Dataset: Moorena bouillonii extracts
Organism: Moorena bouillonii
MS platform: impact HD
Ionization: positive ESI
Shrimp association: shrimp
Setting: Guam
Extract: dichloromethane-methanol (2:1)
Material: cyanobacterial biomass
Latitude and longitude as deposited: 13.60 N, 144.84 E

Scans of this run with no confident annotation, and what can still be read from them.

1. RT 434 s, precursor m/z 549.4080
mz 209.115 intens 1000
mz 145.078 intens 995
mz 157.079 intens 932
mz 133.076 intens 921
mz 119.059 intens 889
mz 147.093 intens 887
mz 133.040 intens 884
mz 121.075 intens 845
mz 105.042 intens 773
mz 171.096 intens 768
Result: Fragments with one fitting formula: 133.076 C8H9N2+.

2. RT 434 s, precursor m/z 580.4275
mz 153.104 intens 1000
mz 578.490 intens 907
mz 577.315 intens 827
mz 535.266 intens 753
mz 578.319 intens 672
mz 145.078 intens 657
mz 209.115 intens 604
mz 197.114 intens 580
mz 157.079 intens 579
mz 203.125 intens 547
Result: Unknown.

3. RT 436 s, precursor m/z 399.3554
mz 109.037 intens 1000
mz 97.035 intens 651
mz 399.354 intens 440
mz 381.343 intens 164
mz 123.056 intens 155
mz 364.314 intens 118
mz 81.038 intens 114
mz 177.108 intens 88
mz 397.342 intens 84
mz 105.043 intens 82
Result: Mass differences fit H2O to 381.343. Fragments with one fitting formula: 123.056 C6H7N2O+.

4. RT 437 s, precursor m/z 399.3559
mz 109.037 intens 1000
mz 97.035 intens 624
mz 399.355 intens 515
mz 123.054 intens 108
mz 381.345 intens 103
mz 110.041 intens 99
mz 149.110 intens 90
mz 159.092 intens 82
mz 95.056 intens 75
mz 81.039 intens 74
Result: Mass differences fit H2O to 381.345. Fragments with one fitting formula: 159.092 C10H11N2+.

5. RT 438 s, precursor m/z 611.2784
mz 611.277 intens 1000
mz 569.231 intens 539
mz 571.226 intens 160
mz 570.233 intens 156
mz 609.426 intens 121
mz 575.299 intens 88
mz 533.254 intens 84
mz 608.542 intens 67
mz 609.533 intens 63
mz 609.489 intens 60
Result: Mass differences fit HCl to 575.299, C3H6 to 569.231.

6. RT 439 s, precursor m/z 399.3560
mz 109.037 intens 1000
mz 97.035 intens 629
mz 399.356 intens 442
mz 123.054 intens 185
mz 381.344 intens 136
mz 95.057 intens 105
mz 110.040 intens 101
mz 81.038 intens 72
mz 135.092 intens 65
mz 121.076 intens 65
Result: Mass differences fit H2O to 381.344. Fragments with one fitting formula: 135.092 C8H11N2+, 121.076 C7H9N2+.

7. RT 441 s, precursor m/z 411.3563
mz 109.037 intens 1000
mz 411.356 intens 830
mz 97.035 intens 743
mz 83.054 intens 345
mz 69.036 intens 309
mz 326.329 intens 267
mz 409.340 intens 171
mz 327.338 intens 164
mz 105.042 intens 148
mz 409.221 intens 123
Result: No annotation.

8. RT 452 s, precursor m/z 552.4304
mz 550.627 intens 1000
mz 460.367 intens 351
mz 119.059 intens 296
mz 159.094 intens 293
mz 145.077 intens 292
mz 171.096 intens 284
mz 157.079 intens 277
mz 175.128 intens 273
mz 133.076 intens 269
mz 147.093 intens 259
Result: Fragments with one fitting formula: 133.076 C8H9N2+.

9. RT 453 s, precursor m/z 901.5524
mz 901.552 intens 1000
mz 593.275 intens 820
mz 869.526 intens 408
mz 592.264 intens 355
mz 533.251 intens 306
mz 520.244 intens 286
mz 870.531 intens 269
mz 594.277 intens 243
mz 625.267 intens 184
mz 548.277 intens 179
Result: Mass differences fit CH4O to 869.526.

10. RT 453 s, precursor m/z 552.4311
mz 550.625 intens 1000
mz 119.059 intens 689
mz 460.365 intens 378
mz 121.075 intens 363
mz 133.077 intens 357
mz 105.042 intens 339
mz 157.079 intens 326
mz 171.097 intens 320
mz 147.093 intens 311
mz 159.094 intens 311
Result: Fragments with one fitting formula: 133.077 C8H9N2+.

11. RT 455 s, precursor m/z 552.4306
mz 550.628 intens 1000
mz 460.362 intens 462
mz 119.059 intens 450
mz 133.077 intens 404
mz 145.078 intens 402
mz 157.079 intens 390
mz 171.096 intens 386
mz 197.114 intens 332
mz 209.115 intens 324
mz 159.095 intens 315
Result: No confident match or formula.

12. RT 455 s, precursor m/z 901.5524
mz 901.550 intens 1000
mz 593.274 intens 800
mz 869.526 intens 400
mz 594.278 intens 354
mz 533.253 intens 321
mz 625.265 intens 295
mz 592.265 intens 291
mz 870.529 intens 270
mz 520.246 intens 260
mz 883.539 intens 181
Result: Best ion formula, uncertain: C55H73N4O7+. The call may need more than this one scan. Estimated probability 0.53.
Annotated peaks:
m/z 901.550 precursor
m/z 883.539 C55H71N4O6+ loss of H2O
m/z 870.529 C54H70N4O6+•
m/z 625.265 C35H37N4O7+
m/z 593.274 C35H37N4O5+
Structure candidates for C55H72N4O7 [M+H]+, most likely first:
C=Cc1c(C)c2cc3nc(c4c5[nH]c(cc6nc(cc1[nH]2)C(C=O)=C6CC)c(C)c5C(=O)C4(O)C(=O)OC)C(CCC(=O)OCC=C(C)CCCC(C)CCCC(C)CCCC(C)C)C3C, p=0.23
none of these, p=0.77

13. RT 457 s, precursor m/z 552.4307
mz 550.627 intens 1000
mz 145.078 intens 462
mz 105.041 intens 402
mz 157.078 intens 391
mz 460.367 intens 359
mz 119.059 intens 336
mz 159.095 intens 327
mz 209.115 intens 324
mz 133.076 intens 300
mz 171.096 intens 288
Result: Fragments with one fitting formula: 133.076 C8H9N2+.

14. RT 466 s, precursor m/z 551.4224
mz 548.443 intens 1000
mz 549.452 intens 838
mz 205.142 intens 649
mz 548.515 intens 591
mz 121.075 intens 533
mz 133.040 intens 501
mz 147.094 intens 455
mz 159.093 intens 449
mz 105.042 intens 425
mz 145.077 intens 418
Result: Not annotated.

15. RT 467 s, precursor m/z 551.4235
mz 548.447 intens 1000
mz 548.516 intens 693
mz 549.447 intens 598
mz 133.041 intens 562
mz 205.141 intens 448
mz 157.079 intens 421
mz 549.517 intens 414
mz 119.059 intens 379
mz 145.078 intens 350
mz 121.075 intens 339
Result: Fragments with one fitting formula: 121.075 C7H9N2+.

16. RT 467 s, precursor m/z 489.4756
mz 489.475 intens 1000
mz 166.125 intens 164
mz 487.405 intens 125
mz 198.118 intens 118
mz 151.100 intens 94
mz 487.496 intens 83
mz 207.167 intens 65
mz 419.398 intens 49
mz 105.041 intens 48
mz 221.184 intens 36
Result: No annotation.

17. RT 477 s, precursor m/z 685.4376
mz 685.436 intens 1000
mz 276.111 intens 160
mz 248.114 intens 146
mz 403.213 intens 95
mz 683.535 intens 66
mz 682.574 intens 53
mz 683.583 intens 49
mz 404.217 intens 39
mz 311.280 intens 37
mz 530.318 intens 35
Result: No annotation.

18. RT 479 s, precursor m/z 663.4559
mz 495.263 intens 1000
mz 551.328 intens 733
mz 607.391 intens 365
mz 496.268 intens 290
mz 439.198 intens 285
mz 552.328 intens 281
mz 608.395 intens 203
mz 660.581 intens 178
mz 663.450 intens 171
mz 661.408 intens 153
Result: Composition C42H64O4P+; not identified further. This scan alone may not settle the call.

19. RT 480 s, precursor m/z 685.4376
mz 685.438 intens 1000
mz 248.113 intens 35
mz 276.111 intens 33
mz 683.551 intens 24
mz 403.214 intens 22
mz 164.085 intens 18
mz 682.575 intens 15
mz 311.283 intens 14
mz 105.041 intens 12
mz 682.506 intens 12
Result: Best ion formula, uncertain: C42H63NaO4P+. Another ion of the same compound would help confirm this.

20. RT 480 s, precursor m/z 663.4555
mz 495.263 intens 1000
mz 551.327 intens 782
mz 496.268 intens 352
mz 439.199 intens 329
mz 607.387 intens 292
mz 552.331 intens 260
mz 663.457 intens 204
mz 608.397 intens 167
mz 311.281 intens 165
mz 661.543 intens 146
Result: Composition C42H64O4P+; not identified further. This scan alone may not settle the call.

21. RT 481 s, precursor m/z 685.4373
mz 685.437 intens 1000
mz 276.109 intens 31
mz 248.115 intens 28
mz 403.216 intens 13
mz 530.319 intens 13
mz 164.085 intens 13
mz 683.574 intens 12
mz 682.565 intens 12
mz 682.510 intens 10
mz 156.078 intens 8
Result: Best ion formula, uncertain: C42H63NaO4P+. Another ion of the same compound would help confirm this.

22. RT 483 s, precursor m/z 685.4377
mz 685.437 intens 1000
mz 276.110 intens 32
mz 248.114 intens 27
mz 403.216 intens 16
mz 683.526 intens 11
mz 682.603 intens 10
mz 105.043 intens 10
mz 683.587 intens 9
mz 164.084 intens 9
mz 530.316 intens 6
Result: Best ion formula, uncertain: C42H63NaO4P+. Another ion of the same compound would help confirm this.

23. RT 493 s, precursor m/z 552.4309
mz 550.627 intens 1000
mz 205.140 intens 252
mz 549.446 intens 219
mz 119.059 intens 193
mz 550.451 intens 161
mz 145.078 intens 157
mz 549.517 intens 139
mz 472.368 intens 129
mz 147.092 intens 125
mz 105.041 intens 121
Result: Fragments with one fitting formula: 147.092 C9H11N2+.

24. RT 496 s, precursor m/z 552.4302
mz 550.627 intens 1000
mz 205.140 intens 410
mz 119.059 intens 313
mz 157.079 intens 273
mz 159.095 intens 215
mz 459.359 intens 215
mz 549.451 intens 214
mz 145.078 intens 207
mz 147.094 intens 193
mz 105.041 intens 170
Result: No confident match or formula.

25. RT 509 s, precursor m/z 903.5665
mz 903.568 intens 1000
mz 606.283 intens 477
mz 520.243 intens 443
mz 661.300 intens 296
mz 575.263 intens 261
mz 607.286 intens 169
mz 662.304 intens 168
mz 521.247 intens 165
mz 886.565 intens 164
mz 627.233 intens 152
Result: Best ion formula, uncertain: C55H75N4O7+. The call may need more than this one scan. Estimated probability 0.51.
Annotated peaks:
m/z 903.568 precursor
m/z 661.300 C39H41N4O6+
m/z 575.263 C32H37N3O7+•
m/z 520.243 C29H34N3O6+

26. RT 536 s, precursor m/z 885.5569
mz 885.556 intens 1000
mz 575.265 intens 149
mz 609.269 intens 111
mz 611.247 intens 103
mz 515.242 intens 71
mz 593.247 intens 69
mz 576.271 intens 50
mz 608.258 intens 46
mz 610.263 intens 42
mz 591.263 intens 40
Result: Best ion formula, uncertain: C55H73N4O6+. This scan alone may not settle the call. Estimated probability 0.71.
Annotated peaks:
m/z 885.556 precursor
m/z 609.269 C35H37N4O6+
m/z 591.263 C37H37NO6+•
m/z 575.265 C35H35N4O4+
m/z 515.242 C32H35O6+
Structure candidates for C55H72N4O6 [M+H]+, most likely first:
C=CC1=C(C)C2=NC1=CC1=NC(=C(CC)C1=CO)C=c1[nH]c3c(c1C)C(=O)C(C(=O)OC)C=3C1=NC(=C2)C(C)C1CCC(=O)OCC=C(C)CCCC(C)CCCC(C)CCCC(C)C, p=0.27
C=CC1=C(C)C2=NC1=CC1=NC(=CC3=NC4=C(C5=NC(=C2)C(C)C5CCC(=O)OCC=C(C)CCCC(C)CCCC(C)CCCC(C)C)C(O)(C(=O)OC)C(=O)C4=C3C)C(CC)=C1C, p=0.05
none of these, p=0.68

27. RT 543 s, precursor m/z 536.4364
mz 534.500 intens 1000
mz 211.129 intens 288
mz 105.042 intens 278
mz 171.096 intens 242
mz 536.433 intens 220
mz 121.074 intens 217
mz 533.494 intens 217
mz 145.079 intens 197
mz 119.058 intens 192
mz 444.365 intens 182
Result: Unknown.

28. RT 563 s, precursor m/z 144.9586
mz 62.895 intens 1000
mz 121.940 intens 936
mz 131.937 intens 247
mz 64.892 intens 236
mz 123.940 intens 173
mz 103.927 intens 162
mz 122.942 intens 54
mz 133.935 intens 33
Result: Likely inorganic or metal-containing ion. Estimated probability 0.80.

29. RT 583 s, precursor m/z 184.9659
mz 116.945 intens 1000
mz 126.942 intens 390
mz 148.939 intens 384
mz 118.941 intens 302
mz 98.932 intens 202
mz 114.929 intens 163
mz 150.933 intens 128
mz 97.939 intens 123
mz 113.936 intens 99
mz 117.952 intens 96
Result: Likely inorganic or metal-containing ion. Estimated probability 0.80.

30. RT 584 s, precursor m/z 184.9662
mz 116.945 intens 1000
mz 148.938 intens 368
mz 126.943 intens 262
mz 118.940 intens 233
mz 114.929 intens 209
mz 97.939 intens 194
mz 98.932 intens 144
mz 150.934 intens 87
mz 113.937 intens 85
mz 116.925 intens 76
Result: Likely inorganic or metal-containing ion. Estimated probability 0.80.
